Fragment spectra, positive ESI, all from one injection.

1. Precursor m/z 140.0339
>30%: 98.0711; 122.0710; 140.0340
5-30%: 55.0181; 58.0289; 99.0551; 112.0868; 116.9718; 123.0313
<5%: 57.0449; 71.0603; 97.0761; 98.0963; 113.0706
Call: Best ion formula, uncertain: C6H6NO3+. Eluted at 596 s.

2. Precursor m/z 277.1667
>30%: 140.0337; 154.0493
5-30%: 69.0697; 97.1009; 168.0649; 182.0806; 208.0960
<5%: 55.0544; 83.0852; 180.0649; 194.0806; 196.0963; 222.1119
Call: Small ions: 97.1009 C7H13+, 69.0697 C5H9+. Eluted at 598 s.

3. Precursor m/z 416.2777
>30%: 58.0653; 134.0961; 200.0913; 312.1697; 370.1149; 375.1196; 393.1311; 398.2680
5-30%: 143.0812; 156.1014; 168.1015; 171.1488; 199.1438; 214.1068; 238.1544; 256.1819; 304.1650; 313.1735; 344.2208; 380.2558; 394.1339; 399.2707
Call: Composition C25H38NO4+; not identified further. This scan alone may not settle the call. Eluted at 600 s.

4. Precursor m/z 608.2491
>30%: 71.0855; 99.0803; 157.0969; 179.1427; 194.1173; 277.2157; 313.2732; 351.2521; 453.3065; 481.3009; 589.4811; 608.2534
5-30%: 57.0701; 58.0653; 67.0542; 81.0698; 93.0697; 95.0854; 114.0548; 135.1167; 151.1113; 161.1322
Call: Small ions: 161.1322 C12H17+, 157.0969 C7H13N2O2+, 151.1113 C10H15O+, 135.1167 C10H15+, 114.0548 C5H8NO2+, 99.0803 C6H11O+, 95.0854 C7H11+, 93.0697 C7H9+, 81.0698 C6H9+, 71.0855 C5H11+, 67.0542 C5H7+, 58.0653 C3H8N+, 57.0701 C4H9+. Candidate ion formulas, none certain: C21H42N3O17+ (83% of fragment height). Eluted at 617 s.

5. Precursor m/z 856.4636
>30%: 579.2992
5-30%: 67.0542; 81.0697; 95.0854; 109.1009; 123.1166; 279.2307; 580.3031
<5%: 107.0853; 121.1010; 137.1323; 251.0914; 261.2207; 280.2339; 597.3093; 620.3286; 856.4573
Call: Small ions: 123.1166 C9H15+, 109.1009 C8H13+, 95.0854 C7H11+, 81.0697 C6H9+, 67.0542 C5H7+. Eluted at 619 s.

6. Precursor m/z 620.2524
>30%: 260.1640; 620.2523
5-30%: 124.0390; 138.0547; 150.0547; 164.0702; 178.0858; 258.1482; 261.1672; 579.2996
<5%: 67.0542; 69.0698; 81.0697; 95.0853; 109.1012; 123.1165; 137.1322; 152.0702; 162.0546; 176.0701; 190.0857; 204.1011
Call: Candidate ion formulas, none certain: C27H42NO15+ (91% of fragment height). Under C27H42NO15+: peaks explained: 260.1640 C16H22NO2+, 258.1482 C16H20NO2+, 204.1011 C12H14NO2+, 178.0858 C10H12NO2+, 164.0702 C9H10NO2+, 150.0547 C8H8NO2+. Eluted at 622 s.

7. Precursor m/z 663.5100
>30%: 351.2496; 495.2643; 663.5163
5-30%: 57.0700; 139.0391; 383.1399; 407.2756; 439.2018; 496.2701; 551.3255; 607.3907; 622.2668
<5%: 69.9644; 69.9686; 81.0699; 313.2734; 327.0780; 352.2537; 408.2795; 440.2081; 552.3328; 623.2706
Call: Small ions: 139.0391 C7H7O3+, 81.0699 C6H9+, 57.0700 C4H9+. Eluted at 623 s.

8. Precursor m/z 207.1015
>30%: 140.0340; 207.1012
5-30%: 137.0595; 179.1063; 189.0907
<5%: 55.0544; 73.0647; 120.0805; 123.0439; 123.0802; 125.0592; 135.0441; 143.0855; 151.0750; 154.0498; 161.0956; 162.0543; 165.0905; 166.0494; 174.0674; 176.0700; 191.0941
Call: Composition C12H15O3+; not identified further. Eluted at 628 s.

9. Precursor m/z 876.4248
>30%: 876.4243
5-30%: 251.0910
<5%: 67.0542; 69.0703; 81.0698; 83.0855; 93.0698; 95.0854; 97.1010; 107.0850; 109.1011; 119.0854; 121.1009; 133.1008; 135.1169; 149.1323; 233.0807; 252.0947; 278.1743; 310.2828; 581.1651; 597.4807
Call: Best ion formula, uncertain: C46H59N7NaO9+. Eluted at 630 s.
Peak assignments: m/z 67.0542 C5H7+; m/z 69.0703 C5H9+; m/z 81.0698 C6H9+; m/z 83.0855 C6H11+; m/z 93.0698 C7H9+; m/z 95.0854 C7H11+; m/z 97.1010 C7H13+; m/z 107.0850 C8H11+; m/z 109.1011 C8H13+; m/z 119.0854 C9H11+; m/z 121.1009 C9H13+; m/z 133.1008 C10H13+; m/z 135.1169 C10H15+; m/z 149.1323 C11H17+; m/z 233.0807 C13H13O4+; m/z 251.0910 C13H15O5+; m/z 278.1743 C16H24NO3+; m/z 310.2828 C16H37N3NaO+; m/z 876.4243 C46H59N7NaO9+ (precursor)

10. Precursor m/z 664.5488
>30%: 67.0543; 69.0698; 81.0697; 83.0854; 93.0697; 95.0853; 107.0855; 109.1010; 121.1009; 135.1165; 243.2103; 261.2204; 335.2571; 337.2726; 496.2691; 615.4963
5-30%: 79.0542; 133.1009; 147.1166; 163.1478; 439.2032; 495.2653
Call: Best ion formula, uncertain: C40H74NO6+. Eluted at 636 s.
Peak assignments: m/z 67.0543 C5H7+; m/z 69.0698 C5H9+; m/z 79.0542 C6H7+; m/z 81.0697 C6H9+; m/z 83.0854 C6H11+; m/z 93.0697 C7H9+; m/z 95.0853 C7H11+; m/z 107.0855 C8H11+; m/z 109.1010 C8H13+; m/z 121.1009 C9H13+; m/z 133.1009 C10H13+; m/z 135.1165 C10H15+; m/z 147.1166 C11H15+; m/z 163.1478 C12H19+; m/z 243.2103 C18H27+; m/z 261.2204 C18H29O+; m/z 335.2571 C21H35O3+; m/z 337.2726 C21H37O3+; m/z 615.4963 C39H67O5+

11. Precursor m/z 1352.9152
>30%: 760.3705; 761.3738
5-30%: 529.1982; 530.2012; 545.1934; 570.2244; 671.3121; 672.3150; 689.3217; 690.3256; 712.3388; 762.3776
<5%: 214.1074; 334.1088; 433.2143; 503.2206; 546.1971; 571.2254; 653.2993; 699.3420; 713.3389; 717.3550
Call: Best ion formula, uncertain: C70H126N7O18+. Another ion of the same compound would help confirm this. Some main peaks are unassigned, so the spectrum may be mixed. Eluted at 641 s.

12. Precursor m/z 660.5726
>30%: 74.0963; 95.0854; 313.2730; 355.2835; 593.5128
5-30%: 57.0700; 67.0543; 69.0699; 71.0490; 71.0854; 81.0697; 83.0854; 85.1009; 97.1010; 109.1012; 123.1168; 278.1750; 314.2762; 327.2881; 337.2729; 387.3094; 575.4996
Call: Small ions: 123.1168 C9H15+, 109.1012 C8H13+, 97.1010 C7H13+, 95.0854 C7H11+, 85.1009 C6H13+, 83.0854 C6H11+, 81.0697 C6H9+, 74.0963 C4H12N+, 71.0854 C5H11+, 71.0490 C4H7O+, 69.0699 C5H9+, 67.0543 C5H7+, 57.0700 C4H9+. Eluted at 641 s.

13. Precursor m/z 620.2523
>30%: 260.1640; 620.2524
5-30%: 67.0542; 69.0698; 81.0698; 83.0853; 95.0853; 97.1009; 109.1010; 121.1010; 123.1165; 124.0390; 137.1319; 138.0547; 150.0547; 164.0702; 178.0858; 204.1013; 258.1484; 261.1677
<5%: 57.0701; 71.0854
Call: Candidate ion formulas, none certain: C27H42NO15+ (96% of fragment height). Under C27H42NO15+: peaks explained: 260.1640 C16H22NO2+, 258.1484 C16H20NO2+, 204.1013 C12H14NO2+, 178.0858 C10H12NO2+, 164.0702 C9H10NO2+, 150.0547 C8H8NO2+, 137.1319 C10H17+, 123.1165 C9H15+, 121.1010 C9H13+, 109.1010 C8H13+, 97.1009 C7H13+, 95.0853 C7H11+, 83.0853 C6H11+, 81.0698 C6H9+, 71.0854 C5H11+, 69.0698 C5H9+, 67.0542 C5H7+, 57.0701 C4H9+. Eluted at 644 s.

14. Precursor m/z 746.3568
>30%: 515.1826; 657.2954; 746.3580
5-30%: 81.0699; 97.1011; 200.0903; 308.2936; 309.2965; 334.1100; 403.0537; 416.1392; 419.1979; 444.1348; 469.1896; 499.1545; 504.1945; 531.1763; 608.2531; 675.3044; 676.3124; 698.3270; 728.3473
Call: Losses from the precursor: H2O to 728.3473. Small ions: 97.1011 C7H13+, 81.0699 C6H9+. Eluted at 651 s.

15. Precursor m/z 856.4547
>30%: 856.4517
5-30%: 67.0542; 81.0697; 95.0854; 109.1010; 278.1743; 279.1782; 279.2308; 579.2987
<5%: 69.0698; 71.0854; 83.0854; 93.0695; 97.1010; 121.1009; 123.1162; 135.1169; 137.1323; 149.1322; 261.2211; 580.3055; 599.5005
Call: Small ions: 149.1322 C11H17+, 137.1323 C10H17+, 135.1169 C10H15+, 123.1162 C9H15+, 121.1009 C9H13+, 109.1010 C8H13+, 97.1010 C7H13+, 95.0854 C7H11+, 93.0695 C7H9+, 83.0854 C6H11+, 81.0697 C6H9+, 71.0854 C5H11+, 69.0698 C5H9+, 67.0542 C5H7+. Eluted at 654 s.

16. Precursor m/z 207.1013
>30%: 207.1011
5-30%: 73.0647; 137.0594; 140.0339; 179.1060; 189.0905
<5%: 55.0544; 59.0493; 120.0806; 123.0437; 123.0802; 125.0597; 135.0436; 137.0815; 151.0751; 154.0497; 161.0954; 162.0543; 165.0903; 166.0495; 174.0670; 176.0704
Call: Composition C12H15O3+; not identified further. Eluted at 660 s.
Peak assignments: m/z 55.0544 C4H7+; m/z 59.0493 C3H7O+; m/z 73.0647 C4H9O+; m/z 123.0437 C7H7O2+; m/z 123.0802 C8H11O+; m/z 125.0597 C7H9O2+; m/z 135.0436 C8H7O2+; m/z 137.0594 C8H9O2+; m/z 151.0751 C9H11O2+; m/z 161.0954 C11H13O+; m/z 165.0903 C10H13O2+; m/z 179.1060 C11H15O2+; m/z 189.0905 C12H13O2+; m/z 207.1011 C12H15O3+ (precursor)

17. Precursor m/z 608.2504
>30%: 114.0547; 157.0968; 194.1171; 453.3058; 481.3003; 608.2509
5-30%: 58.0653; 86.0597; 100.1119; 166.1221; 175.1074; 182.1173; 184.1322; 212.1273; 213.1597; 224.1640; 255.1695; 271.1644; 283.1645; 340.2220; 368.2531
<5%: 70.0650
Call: Small ions: 166.1221 C10H16NO+, 157.0968 C7H13N2O2+, 114.0547 C5H8NO2+, 100.1119 C6H14N+, 86.0597 C4H8NO+, 58.0653 C3H8N+. Eluted at 665 s.

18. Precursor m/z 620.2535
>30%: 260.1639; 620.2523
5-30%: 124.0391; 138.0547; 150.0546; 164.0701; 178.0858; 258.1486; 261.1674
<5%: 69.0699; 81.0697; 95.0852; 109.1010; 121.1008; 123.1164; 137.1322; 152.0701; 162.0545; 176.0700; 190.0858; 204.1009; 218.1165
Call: Candidate ion formulas, none certain: C27H42NO15+ (95% of fragment height). Under C27H42NO15+: fragments: 260.1639 C16H22NO2+, 258.1486 C16H20NO2+, 204.1009 C12H14NO2+, 190.0858 C11H12NO2+, 178.0858 C10H12NO2+, 164.0701 C9H10NO2+, 150.0546 C8H8NO2+. Eluted at 665 s.

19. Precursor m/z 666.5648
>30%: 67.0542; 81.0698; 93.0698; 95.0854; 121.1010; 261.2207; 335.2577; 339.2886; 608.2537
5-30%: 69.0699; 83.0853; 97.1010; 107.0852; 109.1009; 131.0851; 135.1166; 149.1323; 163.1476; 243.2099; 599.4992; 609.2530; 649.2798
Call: Best ion formula, uncertain: C40H76NO6+. Eluted at 667 s.
Peak assignments: m/z 67.0542 C5H7+; m/z 69.0699 C5H9+; m/z 81.0698 C6H9+; m/z 83.0853 C6H11+; m/z 93.0698 C7H9+; m/z 95.0854 C7H11+; m/z 97.1010 C7H13+; m/z 107.0852 C8H11+; m/z 109.1009 C8H13+; m/z 121.1010 C9H13+; m/z 131.0851 C10H11+; m/z 135.1166 C10H15+; m/z 149.1323 C11H17+; m/z 163.1476 C12H19+; m/z 243.2099 C18H27+; m/z 261.2207 C18H29O+; m/z 335.2577 C21H35O3+; m/z 339.2886 C21H39O3+

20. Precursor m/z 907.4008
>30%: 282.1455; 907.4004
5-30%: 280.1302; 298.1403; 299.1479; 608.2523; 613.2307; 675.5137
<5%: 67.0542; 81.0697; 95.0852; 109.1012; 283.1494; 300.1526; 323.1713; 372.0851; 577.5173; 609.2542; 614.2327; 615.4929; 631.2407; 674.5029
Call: Small ions: 95.0852 C7H11+, 81.0697 C6H9+, 67.0542 C5H7+. Eluted at 674 s.

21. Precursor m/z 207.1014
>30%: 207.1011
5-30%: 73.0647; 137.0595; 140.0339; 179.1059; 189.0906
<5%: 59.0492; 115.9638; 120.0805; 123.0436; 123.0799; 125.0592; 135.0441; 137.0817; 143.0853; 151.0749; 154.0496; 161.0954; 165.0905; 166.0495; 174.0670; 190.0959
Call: Losses from the precursor: H2O to 189.0906, CO to 179.1059, C2H2O to 165.0905, CH2O2 to 161.0954. Small ions: 143.0853 C11H11+, 125.0592 C7H9O2+, 123.0799 C8H11O+, 123.0436 C7H7O2+, 73.0647 C4H9O+, 59.0492 C3H7O+. Eluted at 682 s.

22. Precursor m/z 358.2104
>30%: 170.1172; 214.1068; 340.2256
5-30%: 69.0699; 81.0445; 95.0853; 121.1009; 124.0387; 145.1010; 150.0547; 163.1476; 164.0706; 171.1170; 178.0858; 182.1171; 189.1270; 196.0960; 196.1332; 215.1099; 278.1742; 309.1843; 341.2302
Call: Small ions: 171.1170 C13H15+, 170.1172 C9H16NO2+, 163.1476 C12H19+, 145.1010 C11H13+, 124.0387 C6H6NO2+, 121.1009 C9H13+, 95.0853 C7H11+, 81.0445 C4H5N2+, 69.0699 C5H9+. Eluted at 698 s.

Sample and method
Organism listed for the study: Alternaria
Mass spectrometer: Q Exactive
Method: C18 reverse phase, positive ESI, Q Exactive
Material: fungal culture extract
Time: 3 weeks
Extract: ethyl acetate
Data set: Chemical and Genetic Fungal Diversity
